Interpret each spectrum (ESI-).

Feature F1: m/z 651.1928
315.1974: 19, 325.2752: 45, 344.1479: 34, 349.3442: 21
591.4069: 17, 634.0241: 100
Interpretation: Tentative composition C30H35O16-. A better scan would help confirm this. Some main peaks are unassigned, so the spectrum may be mixed. It comes off at 2202 s. CE 35.

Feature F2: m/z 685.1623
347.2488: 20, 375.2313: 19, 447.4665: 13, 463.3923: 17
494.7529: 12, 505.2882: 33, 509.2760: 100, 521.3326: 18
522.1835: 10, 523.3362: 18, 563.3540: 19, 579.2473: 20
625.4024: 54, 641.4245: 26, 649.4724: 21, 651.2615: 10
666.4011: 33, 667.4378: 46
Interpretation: Tentative composition C29H33O19-. Some main peaks are unassigned, so the spectrum may be mixed. It comes off at 2226 s. CE 35.

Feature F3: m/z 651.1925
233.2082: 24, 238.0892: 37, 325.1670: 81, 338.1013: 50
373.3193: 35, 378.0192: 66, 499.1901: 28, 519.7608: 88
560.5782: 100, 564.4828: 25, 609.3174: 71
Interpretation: Tentative composition C30H35O16-. A better scan would help confirm this. Some main peaks are unassigned, so the spectrum may be mixed. It comes off at 2228 s. CE 35.

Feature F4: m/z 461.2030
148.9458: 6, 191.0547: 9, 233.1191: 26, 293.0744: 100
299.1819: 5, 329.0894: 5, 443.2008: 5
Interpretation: Ion formula C21H33O11-; adduct and structure open. A better scan would help confirm this. Some main peaks are unassigned, so the spectrum may be mixed. It comes off at 2238 s. CE 35.

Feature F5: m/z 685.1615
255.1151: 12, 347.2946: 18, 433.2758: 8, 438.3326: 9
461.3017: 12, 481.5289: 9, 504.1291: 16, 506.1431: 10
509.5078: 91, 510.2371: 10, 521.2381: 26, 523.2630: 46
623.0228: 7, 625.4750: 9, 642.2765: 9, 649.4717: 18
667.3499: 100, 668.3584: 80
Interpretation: Tentative composition C29H33O19-. Some main peaks are unassigned, so the spectrum may be mixed. It comes off at 2231 s. CE 35.

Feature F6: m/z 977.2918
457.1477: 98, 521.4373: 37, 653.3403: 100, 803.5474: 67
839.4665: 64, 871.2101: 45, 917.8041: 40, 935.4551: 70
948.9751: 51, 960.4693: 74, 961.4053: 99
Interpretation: Tentative composition C45H53O24-. A better scan would help confirm this. Some main peaks are unassigned, so the spectrum may be mixed. It comes off at 2212 s. CE 35.

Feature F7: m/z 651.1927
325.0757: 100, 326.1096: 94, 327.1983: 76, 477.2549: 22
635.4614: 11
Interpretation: Tentative composition C30H35O16-. It comes off at 2207 s. CE 35.

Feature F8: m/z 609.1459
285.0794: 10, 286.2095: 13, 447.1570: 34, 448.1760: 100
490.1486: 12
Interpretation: Tentative composition C27H29O16-. A better scan would help confirm this. It comes off at 2201 s. CE 35.

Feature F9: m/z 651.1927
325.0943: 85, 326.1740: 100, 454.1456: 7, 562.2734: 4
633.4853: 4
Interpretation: Tentative composition C30H35O16-. Estimated probability 0.82. It comes off at 2203 s. CE 35.
Peak assignments: 326.1740: C17H26O6-• | 325.0943: C15H17O8-

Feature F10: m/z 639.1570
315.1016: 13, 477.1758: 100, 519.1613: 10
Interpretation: Tentative composition C28H31O17-. A better scan would help confirm this. Estimated probability 0.77. It comes off at 2224 s. CE 35.
Peak assignments: 477.1758: C24H29O10- | 315.1016: C21H15O3-

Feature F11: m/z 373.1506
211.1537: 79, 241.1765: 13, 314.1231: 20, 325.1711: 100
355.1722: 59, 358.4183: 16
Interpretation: Tentative composition C17H25O9-. A better scan would help confirm this. Some main peaks are unassigned, so the spectrum may be mixed. It comes off at 2236 s. CE 35.

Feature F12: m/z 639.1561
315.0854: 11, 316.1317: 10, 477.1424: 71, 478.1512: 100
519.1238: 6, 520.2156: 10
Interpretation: Tentative composition C28H31O17-. A better scan would help confirm this. It comes off at 2231 s. CE 35.

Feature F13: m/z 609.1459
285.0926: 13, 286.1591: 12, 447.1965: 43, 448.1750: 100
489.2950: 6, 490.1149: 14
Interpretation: Tentative composition C27H29O16-. A better scan would help confirm this. It comes off at 2203 s. CE 35.

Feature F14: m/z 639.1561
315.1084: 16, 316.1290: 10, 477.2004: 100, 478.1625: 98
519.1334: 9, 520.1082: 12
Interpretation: Tentative composition C28H31O17-. Estimated probability 0.52. It comes off at 2228 s. CE 35.
Peak assignments: 520.1082: C20H24O16-• | 519.1334: C21H27O15- | 315.1084: C14H19O8-

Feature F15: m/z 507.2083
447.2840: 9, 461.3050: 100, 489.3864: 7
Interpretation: Ion formula C22H35O13-; adduct and structure open. A better scan would help confirm this. Some main peaks are unassigned, so the spectrum may be mixed. It comes off at 2233 s. CE 35.

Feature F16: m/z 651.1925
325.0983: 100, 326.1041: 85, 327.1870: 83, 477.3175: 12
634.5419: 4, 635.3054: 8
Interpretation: Ion formula C30H35O16-; adduct and structure open. A better scan would help confirm this. Some main peaks are unassigned, so the spectrum may be mixed. It comes off at 2210 s. CE 35.

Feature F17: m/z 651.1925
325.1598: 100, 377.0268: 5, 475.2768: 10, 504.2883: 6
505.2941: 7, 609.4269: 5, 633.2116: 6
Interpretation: Tentative composition C30H35O16-. Estimated probability 0.54. It comes off at 2227 s. CE 35.
Peak assignments: 325.1598: C24H21O-

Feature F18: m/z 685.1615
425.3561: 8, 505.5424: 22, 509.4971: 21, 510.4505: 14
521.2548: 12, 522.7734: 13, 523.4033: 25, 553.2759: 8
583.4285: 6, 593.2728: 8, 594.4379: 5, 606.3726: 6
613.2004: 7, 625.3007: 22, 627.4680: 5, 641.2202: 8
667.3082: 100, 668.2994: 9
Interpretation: Tentative composition C29H33O19-. Some main peaks are unassigned, so the spectrum may be mixed. It comes off at 2230 s. CE 35.

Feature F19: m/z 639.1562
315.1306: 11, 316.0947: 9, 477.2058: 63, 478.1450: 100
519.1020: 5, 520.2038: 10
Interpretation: Tentative composition C28H31O17-. This ion alone may not settle the call. It comes off at 2229 s. CE 35.

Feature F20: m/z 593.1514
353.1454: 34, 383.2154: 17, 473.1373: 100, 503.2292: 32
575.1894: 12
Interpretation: Tentative composition C27H29O15-. A better scan would help confirm this. Some main peaks are unassigned, so the spectrum may be mixed. It comes off at 2237 s. CE 35.

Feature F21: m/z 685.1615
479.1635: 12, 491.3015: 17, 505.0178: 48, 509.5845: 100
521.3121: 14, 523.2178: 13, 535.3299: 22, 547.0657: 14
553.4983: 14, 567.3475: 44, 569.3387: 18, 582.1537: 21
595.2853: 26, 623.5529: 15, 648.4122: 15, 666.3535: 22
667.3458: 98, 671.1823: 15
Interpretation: Ion formula C29H33O19-; adduct and structure open. This ion alone may not settle the call. Some main peaks are unassigned, so the spectrum may be mixed. It comes off at 2229 s. CE 35.

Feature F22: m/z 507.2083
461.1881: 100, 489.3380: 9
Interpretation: Ion formula C22H35O13-; adduct and structure open. A better scan would help confirm this. Some main peaks are unassigned, so the spectrum may be mixed. It comes off at 2235 s. CE 35.

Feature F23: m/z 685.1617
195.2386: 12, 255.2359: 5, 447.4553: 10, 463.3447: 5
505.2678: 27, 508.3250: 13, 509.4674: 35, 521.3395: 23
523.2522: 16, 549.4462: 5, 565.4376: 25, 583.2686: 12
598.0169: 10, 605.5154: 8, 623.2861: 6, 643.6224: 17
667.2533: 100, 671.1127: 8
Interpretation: Tentative composition C29H33O19-. Some main peaks are unassigned, so the spectrum may be mixed. It comes off at 2227 s. CE 35.

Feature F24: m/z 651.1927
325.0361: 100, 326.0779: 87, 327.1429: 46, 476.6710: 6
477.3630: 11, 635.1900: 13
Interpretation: Tentative composition C30H35O16-. It comes off at 2209 s. CE 35.

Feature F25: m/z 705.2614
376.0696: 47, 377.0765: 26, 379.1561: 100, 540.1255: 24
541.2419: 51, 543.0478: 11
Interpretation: Formula candidates: C35H40F3N2O10-, score 0.81; C32H41N4O14-, score 0.08. Top candidate: [M-H]- of C35H41F3N2O10. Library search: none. It comes off at 2216 s. CE 35.

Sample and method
Listed for the study as a whole: Petroselinum crispum, blank sample
Acquired on: LTQ-FT (Thermo Fisher Scientific)
Run details: treatment: greenhouse grown, 15N labeled; cultivar: Paramount; organism: Petroselinum crispum; tissue: shoot
Study: LC-MS analysis of parsley
Repository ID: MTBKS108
